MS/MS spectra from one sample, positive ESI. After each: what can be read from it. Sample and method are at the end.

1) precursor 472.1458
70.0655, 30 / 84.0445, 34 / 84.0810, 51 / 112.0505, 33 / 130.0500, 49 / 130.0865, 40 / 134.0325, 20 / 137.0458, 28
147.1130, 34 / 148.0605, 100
Tentative composition C17H31KN5O4S2+. This ion alone may not settle the call. Eluted at 0.3 min.
Peak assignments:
  70.0655 = C4H8N+
  84.0445 = C4H6NO+
  84.0810 = C5H10N+
  112.0505 = C4H6N3O+
  130.0865 = C6H12NO2+
  147.1130 = C6H15N2O2+
  148.0605 = C5H10NO4+

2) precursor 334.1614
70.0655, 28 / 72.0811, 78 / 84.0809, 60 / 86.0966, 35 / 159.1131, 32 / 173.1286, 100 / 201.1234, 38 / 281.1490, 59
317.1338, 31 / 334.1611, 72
Likely formula C13H23N3O7 ([M+H]+, ion C13H24N3O7+). This scan alone may not settle the call. Eluted at 0.4 min.
Peak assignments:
  70.0655 = C4H8N+
  72.0811 = C4H10N+
  84.0809 = C5H10N+
  86.0966 = C5H12N+
  159.1131 = C7H15N2O2+
  173.1286 = C8H17N2O2+
  201.1234 = C9H17N2O3+
  317.1338 = C13H21N2O7+ (NH3 lost)
  334.1611 = C13H24N3O7+ precursor

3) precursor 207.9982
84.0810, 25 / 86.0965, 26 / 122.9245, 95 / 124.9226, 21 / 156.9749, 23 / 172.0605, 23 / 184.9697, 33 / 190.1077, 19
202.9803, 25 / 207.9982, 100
Not annotated. Eluted at 0.3 min.

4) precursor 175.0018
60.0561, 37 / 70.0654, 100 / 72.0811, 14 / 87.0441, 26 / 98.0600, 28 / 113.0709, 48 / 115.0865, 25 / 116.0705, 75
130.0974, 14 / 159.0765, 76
Unknown. Eluted at 0.3 min.

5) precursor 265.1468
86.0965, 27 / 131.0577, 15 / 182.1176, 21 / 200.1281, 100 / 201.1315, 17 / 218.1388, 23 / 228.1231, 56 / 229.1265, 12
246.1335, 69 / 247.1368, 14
Likely formula C11H21NO6 ([M+H]+, ion C11H22NO6+). What was isolated is the M+1 isotope of that ion. Eluted at 0.4 min.

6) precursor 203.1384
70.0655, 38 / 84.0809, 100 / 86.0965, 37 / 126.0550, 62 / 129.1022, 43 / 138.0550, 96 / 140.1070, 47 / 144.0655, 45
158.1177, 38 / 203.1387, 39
Likely formula C9H18N2O3 ([M+H]+, ion C9H19N2O3+). Eluted at 0.4 min.
Peak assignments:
  70.0655 = C4H8N+
  84.0809 = C5H10N+
  86.0965 = C5H12N+
  126.0550 = C6H8NO2+ (C3H11NO lost)
  129.1022 = C6H13N2O+ (C3H6O2 lost)
  140.1070 = C8H14NO+ (CH5NO2 lost)
  144.0655 = C6H10NO3+ (C3H9N lost)
  158.1177 = C8H16NO2+ (CH3NO lost)
  203.1387 = C9H19N2O3+ precursor

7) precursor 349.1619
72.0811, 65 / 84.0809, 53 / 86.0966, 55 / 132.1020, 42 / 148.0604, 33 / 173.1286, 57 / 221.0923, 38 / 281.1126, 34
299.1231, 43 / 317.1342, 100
Tentative composition C14H25N2O8+. This scan alone may not settle the call. Eluted at 0.4 min.
Peak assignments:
  72.0811 = C4H10N+
  84.0809 = C5H10N+
  86.0966 = C5H12N+
  132.1020 = C6H14NO2+
  148.0604 = C5H10NO4+
  173.1286 = C8H17N2O2+
  221.0923 = C11H13N2O3+
  281.1126 = C13H17N2O5+ (CH8O3 lost)
  299.1231 = C13H19N2O6+ (CH6O2 lost)
  317.1342 = C13H21N2O7+ (CH4O lost)

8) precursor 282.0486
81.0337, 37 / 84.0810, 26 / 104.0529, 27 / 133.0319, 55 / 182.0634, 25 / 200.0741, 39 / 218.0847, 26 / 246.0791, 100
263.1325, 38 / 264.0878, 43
No annotation. Eluted at 0.3 min.

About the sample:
Source: Mus musculus
Mass spectrometer: Q Exactive
Preparation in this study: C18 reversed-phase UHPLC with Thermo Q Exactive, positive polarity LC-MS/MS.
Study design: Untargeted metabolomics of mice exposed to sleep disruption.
Treatment: sleep disruption (group not specified)
Strain: C57BL/6N
Method: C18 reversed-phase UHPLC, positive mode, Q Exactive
Dataset: ONR MouseStudy
Keywords: Sleep disruption
MassIVE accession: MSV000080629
